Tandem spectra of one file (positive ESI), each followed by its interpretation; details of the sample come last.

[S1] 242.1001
- S (>30%): 242.0993 [C9H17NNaO5+ precursor] 70.0651 [C4H8N+]
- M (5-30%): 197.0920 83.0604 224.0898 [C9H15NNaO4+] 153.0515 [C6H10NaO3+] 140.0706 [C7H10NO2+] 86.0961 [C5H12N+] 172.0637
- W (<5%): 57.0701 [C4H9+] 233.2133 150.0559 [C8H8NO2+] 188.8704 56.0794
Call: Likely pantothenic acid, CC(C)(CO)C(O)C(=O)NCCC(=O)O (C9H17NO5, [M+Na]+). Another ion of the same compound would help confirm this. Estimated probability 0.81. Elutes at 1.6 min.

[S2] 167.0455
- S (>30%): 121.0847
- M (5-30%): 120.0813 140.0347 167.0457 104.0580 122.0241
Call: Tentative composition C7H7N2O3+. This spectrum alone may not be enough to confirm it. Much of the strong signal is not assigned to this ion. Elutes at 2.2 min.

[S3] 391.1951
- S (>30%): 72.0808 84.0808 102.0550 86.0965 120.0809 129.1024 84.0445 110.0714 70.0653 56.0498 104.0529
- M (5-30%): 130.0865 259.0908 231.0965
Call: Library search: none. No formula scored well. Fragments with one fitting formula: 130.0865 C6H12NO2+, 129.1024 C6H13N2O+, 120.0809 C8H10N+, 110.0714 C5H8N3+, 102.0550 C4H8NO2+, 86.0965 C5H12N+, 84.0808 C5H10N+, 84.0445 C4H6NO+, 72.0808 C4H10N+, 70.0653 C4H8N+, 56.0498 C3H6N+. Often a marker: 120.0809 (phenylalanine immonium), 110.0714 (histidine immonium), 86.0965 (leucine or isoleucine immonium); isomers are possible. Elutes at 3.5 min.

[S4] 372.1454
- S (>30%): 107.0493 [C7H7O+] 372.1441 [C20H22NO6+ precursor] 70.0653 [C4H8N+]
- M (5-30%): 86.0965 [C5H12N+] 337.1070 [C20H17O5+] 354.1328 [C20H20NO5+] 219.0651 [C12H11O4+] 72.0810 [C4H10N+] 193.0859 [C11H13O3+] 129.1021 84.0809 [C5H10N+] 215.1388 110.0715 116.0709 [C5H10NO2+]
Call: Tentative composition C20H22NO6+. A better scan would help confirm this. Estimated probability 0.68. Elutes at 3.7 min.
Structure candidates for C20H21NO6 [M+H]+, most likely first: O=C1c2c(cc(O)c(C3CCCCN3)c2O)OC(c2ccc(O)cc2)C1O (in silico): 11%; other: 89%

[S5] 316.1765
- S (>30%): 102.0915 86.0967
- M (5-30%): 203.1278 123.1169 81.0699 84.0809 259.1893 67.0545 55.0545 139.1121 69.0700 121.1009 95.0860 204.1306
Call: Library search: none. Formula candidates: C15H26NO6+ (81% of fragment height). Fragments with one fitting formula: 139.1121 C9H15O+, 123.1169 C9H15+, 121.1009 C9H13+, 102.0915 C5H12NO+, 95.0860 C7H11+, 86.0967 C5H12N+, 84.0809 C5H10N+, 81.0699 C6H9+, 69.0700 C5H9+, 67.0545 C5H7+, 55.0545 C4H7+. Often a marker: 86.0967 (leucine or isoleucine immonium), 84.0809 (lysine or pipecolate immonium); isomers are possible. Elutes at 3.8 min.

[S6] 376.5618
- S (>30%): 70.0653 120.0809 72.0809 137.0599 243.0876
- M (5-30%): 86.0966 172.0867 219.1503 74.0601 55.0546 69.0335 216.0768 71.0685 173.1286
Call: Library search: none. No formula scored well. Fragments with one fitting formula: 173.1286 C8H17N2O2+, 172.0867 C10H10N3+, 120.0809 C8H10N+, 86.0966 C5H12N+, 74.0601 C3H8NO+, 72.0809 C4H10N+, 70.0653 C4H8N+, 69.0335 C4H5O+, 55.0546 C4H7+. Often a marker: 120.0809 (phenylalanine immonium), 86.0966 (leucine or isoleucine immonium), 70.0653 (proline immonium); isomers are possible. Elutes at 3.9 min.

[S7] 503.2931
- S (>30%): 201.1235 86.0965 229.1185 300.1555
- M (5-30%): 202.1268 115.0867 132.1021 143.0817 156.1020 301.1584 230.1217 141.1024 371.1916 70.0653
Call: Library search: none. No formula scored well. Fragments with one fitting formula: 156.1020 C8H14NO2+, 143.0817 C6H11N2O2+, 141.1024 C7H13N2O+, 132.1021 C6H14NO2+, 115.0867 C5H11N2O+, 86.0965 C5H12N+, 70.0653 C4H8N+. Often a marker: 86.0965 (leucine or isoleucine immonium); isomers are possible. Elutes at 4.1 min.

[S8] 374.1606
- S (>30%): 86.0965 [C5H12N+] 107.0492 [C7H7O+] 374.1596 [C20H24NO6+ precursor] 356.1490 [C20H22NO5+] 219.0653 [C12H11O4+]
- M (5-30%): 243.1335 233.0808 [C13H13O4+] 84.0444 [C4H6NO+] 215.1389 70.0653 [C4H8N+] 339.1225 [C20H19O5+] 132.1021 [C6H14NO2+] 102.0550 [C4H8NO2+] 311.1271 [C19H19O4+]
Call: Tentative composition C20H24NO6+. Estimated probability 0.80. Elutes at 4.2 min.

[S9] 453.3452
- S (>30%): 453.3437 [C24H45N4O4+ precursor] 100.1122 [C6H14N+] 327.1227
- M (5-30%): 210.1493 [C12H20NO2+] 209.1655 [C12H21N2O+] 182.1537 [C11H20NO+] 435.3334 [C24H43N4O3+] 401.1592 55.0546 [C4H7+] 83.0857 [C6H11+] 295.0967 70.0653 [C4H8N+] 419.1694 226.1922 [C12H24N3O+]
Call: Tentative composition C24H45N4O4+. Estimated probability 0.56. Elutes at 4.2 min.
Structure candidates for C24H44N4O4 [M+H]+, most likely first: O=C1CCCCC(=O)NCCCCCCNC(=O)CCCCC(=O)NCCCCCCN1: 44%; other: 56%

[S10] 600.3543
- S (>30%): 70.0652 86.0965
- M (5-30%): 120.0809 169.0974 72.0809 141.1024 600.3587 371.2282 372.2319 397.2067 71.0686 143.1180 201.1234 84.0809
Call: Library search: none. No formula scored well. Fragments with one fitting formula: 169.0974 C8H13N2O2+, 143.1180 C7H15N2O+, 141.1024 C7H13N2O+, 120.0809 C8H10N+, 86.0965 C5H12N+, 84.0809 C5H10N+, 72.0809 C4H10N+, 70.0652 C4H8N+. Often a marker: 120.0809 (phenylalanine immonium), 86.0965 (leucine or isoleucine immonium), 70.0652 (proline immonium); isomers are possible. Elutes at 4.3 min.

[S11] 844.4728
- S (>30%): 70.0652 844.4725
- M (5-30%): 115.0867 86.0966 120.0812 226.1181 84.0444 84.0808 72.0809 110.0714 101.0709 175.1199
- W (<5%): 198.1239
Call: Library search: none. No formula scored well. Fragments with one fitting formula: 120.0812 C8H10N+, 115.0867 C5H11N2O+, 110.0714 C5H8N3+, 101.0709 C4H9N2O+, 86.0966 C5H12N+, 84.0808 C5H10N+, 84.0444 C4H6NO+, 72.0809 C4H10N+, 70.0652 C4H8N+. Often a marker: 120.0812 (phenylalanine immonium), 86.0966 (leucine or isoleucine immonium), 70.0652 (proline immonium); isomers are possible. Elutes at 4.4 min.

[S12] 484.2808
- S (>30%): 206.1177 [C12H16NO2+] 318.2179 [C18H28N3O2+] 107.0492 [C7H7O+] 180.1021 [C10H14NO2+] 484.2843 [C27H38N3O5+ precursor]
- M (5-30%): 336.2285 [C18H30N3O3+] 277.1912 [C16H25N2O2+] 72.0809 [C4H10N+] 181.1052 114.0914 [C6H12NO+] 149.0596 [C9H9O2+] 70.0652 [C4H8N+] 110.0713 [C5H8N3+] 86.0965 [C5H12N+]
Call: [M+H]+ of C27H37N3O5; best candidate, uncertain: CC(=O)NCCCCN(CCCNC(=O)CCc1ccc(O)cc1)C(=O)CCc1ccc(O)cc1. Estimated probability 0.62. Elutes at 4.5 min.
Structure candidates for C27H37N3O5 [M+H]+, most likely first: CC(=O)NCCCCN(CCCNC(=O)CCc1ccc(O)cc1)C(=O)CCc1ccc(O)cc1: 62%; other: 38%

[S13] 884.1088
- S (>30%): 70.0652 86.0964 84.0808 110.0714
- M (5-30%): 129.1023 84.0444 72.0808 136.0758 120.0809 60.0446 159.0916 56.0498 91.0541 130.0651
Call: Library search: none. No formula scored well. Fragments with one fitting formula: 159.0916 C10H11N2+, 136.0758 C8H10NO+, 130.0651 C9H8N+, 129.1023 C6H13N2O+, 120.0809 C8H10N+, 110.0714 C5H8N3+, 91.0541 C7H7+, 86.0964 C5H12N+, 84.0808 C5H10N+, 84.0444 C4H6NO+, 72.0808 C4H10N+, 70.0652 C4H8N+, 60.0446 C2H6NO+, 56.0498 C3H6N+. Often a marker: 110.0714 (histidine immonium), 86.0964 (leucine or isoleucine immonium), 84.0808 (lysine or pipecolate immonium); isomers are possible. Elutes at 4.9 min.

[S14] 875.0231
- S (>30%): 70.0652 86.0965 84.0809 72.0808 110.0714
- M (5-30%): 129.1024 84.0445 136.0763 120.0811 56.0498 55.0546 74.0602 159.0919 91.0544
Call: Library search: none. No formula scored well. Fragments with one fitting formula: 159.0919 C10H11N2+, 136.0763 C8H10NO+, 129.1024 C6H13N2O+, 120.0811 C8H10N+, 110.0714 C5H8N3+, 91.0544 C7H7+, 86.0965 C5H12N+, 84.0809 C5H10N+, 84.0445 C4H6NO+, 74.0602 C3H8NO+, 72.0808 C4H10N+, 70.0652 C4H8N+, 56.0498 C3H6N+, 55.0546 C4H7+. Often a marker: 136.0763 (tyrosine immonium), 120.0811 (phenylalanine immonium), 110.0714 (histidine immonium); isomers are possible. Elutes at 4.9 min.

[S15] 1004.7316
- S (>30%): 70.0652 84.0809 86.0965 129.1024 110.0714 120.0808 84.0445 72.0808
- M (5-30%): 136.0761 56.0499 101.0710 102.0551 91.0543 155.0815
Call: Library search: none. No formula scored well. Fragments with one fitting formula: 155.0815 C7H11N2O2+, 136.0761 C8H10NO+, 129.1024 C6H13N2O+, 120.0808 C8H10N+, 110.0714 C5H8N3+, 102.0551 C4H8NO2+, 101.0710 C4H9N2O+, 91.0543 C7H7+, 86.0965 C5H12N+, 84.0809 C5H10N+, 84.0445 C4H6NO+, 72.0808 C4H10N+, 70.0652 C4H8N+, 56.0499 C3H6N+. Often a marker: 136.0761 (tyrosine immonium), 120.0808 (phenylalanine immonium), 110.0714 (histidine immonium); isomers are possible. Elutes at 5.0 min.

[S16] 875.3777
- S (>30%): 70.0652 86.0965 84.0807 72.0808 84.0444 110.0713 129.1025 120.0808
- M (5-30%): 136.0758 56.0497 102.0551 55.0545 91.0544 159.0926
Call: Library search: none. No formula scored well. Fragments with one fitting formula: 136.0758 C8H10NO+, 129.1025 C6H13N2O+, 120.0808 C8H10N+, 110.0713 C5H8N3+, 102.0551 C4H8NO2+, 91.0544 C7H7+, 86.0965 C5H12N+, 84.0807 C5H10N+, 84.0444 C4H6NO+, 72.0808 C4H10N+, 70.0652 C4H8N+, 56.0497 C3H6N+, 55.0545 C4H7+. Often a marker: 136.0758 (tyrosine immonium), 120.0808 (phenylalanine immonium), 110.0713 (histidine immonium); isomers are possible. Elutes at 5.1 min.

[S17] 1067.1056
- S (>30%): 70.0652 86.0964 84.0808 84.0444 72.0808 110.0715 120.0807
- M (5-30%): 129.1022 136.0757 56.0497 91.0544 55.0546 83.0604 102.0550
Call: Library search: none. No formula scored well. Fragments with one fitting formula: 136.0757 C8H10NO+, 129.1022 C6H13N2O+, 120.0807 C8H10N+, 110.0715 C5H8N3+, 102.0550 C4H8NO2+, 91.0544 C7H7+, 86.0964 C5H12N+, 84.0808 C5H10N+, 84.0444 C4H6NO+, 83.0604 C4H7N2+, 72.0808 C4H10N+, 70.0652 C4H8N+, 56.0497 C3H6N+, 55.0546 C4H7+. Often a marker: 136.0757 (tyrosine immonium), 120.0807 (phenylalanine immonium), 110.0715 (histidine immonium); isomers are possible. Elutes at 5.1 min.

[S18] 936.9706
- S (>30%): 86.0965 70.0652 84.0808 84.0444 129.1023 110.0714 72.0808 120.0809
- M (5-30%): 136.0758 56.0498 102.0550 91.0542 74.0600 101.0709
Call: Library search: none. No formula scored well. Fragments with one fitting formula: 136.0758 C8H10NO+, 129.1023 C6H13N2O+, 120.0809 C8H10N+, 110.0714 C5H8N3+, 102.0550 C4H8NO2+, 101.0709 C4H9N2O+, 91.0542 C7H7+, 86.0965 C5H12N+, 84.0808 C5H10N+, 84.0444 C4H6NO+, 74.0600 C3H8NO+, 72.0808 C4H10N+, 70.0652 C4H8N+, 56.0498 C3H6N+. Often a marker: 136.0758 (tyrosine immonium), 120.0809 (phenylalanine immonium), 110.0714 (histidine immonium); isomers are possible. Elutes at 5.1 min.

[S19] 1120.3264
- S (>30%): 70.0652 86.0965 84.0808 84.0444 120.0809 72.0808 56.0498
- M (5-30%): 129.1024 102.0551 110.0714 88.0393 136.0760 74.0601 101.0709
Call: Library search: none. No formula scored well. Fragments with one fitting formula: 136.0760 C8H10NO+, 129.1024 C6H13N2O+, 120.0809 C8H10N+, 110.0714 C5H8N3+, 102.0551 C4H8NO2+, 101.0709 C4H9N2O+, 88.0393 C3H6NO2+, 86.0965 C5H12N+, 84.0808 C5H10N+, 84.0444 C4H6NO+, 74.0601 C3H8NO+, 72.0808 C4H10N+, 70.0652 C4H8N+, 56.0498 C3H6N+. Often a marker: 136.0760 (tyrosine immonium), 120.0809 (phenylalanine immonium), 110.0714 (histidine immonium); isomers are possible. Elutes at 5.1 min.

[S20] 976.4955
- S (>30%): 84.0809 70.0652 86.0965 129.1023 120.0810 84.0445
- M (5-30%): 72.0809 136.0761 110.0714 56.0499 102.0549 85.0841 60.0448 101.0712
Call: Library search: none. No formula scored well. Fragments with one fitting formula: 136.0761 C8H10NO+, 129.1023 C6H13N2O+, 120.0810 C8H10N+, 110.0714 C5H8N3+, 102.0549 C4H8NO2+, 101.0712 C4H9N2O+, 86.0965 C5H12N+, 84.0809 C5H10N+, 84.0445 C4H6NO+, 72.0809 C4H10N+, 70.0652 C4H8N+, 60.0448 C2H6NO+, 56.0499 C3H6N+. Often a marker: 136.0761 (tyrosine immonium), 120.0810 (phenylalanine immonium), 110.0714 (histidine immonium); isomers are possible. Elutes at 5.2 min.

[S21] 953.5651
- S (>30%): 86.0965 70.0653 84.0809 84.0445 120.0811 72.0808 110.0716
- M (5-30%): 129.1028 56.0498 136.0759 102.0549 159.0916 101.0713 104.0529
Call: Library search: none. No formula scored well. Fragments with one fitting formula: 159.0916 C10H11N2+, 136.0759 C8H10NO+, 129.1028 C6H13N2O+, 120.0811 C8H10N+, 110.0716 C5H8N3+, 102.0549 C4H8NO2+, 101.0713 C4H9N2O+, 86.0965 C5H12N+, 84.0809 C5H10N+, 84.0445 C4H6NO+, 72.0808 C4H10N+, 70.0653 C4H8N+, 56.0498 C3H6N+. Often a marker: 136.0759 (tyrosine immonium), 120.0811 (phenylalanine immonium), 110.0716 (histidine immonium); isomers are possible. Elutes at 5.4 min.

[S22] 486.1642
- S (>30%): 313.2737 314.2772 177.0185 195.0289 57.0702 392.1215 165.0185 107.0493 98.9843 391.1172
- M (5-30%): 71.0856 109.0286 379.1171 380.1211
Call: Ion C29H25O7+, likely [M+H]+ of C29H24O7; structure open. What was isolated is the M+1 isotope of that ion. Estimated probability 0.88. Elutes at 6.6 min.

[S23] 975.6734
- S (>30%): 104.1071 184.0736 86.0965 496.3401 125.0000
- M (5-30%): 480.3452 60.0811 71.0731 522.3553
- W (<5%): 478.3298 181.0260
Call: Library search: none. No formula scored well. Fragments with one fitting formula: 104.1071 C5H14NO+, 86.0965 C5H12N+, 60.0811 C3H10N+. Often a marker: 104.1071 (choline); isomers are possible. Elutes at 7.7 min.

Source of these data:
Source: Mus musculus
Mass spectrometer: Q Exactive
Study: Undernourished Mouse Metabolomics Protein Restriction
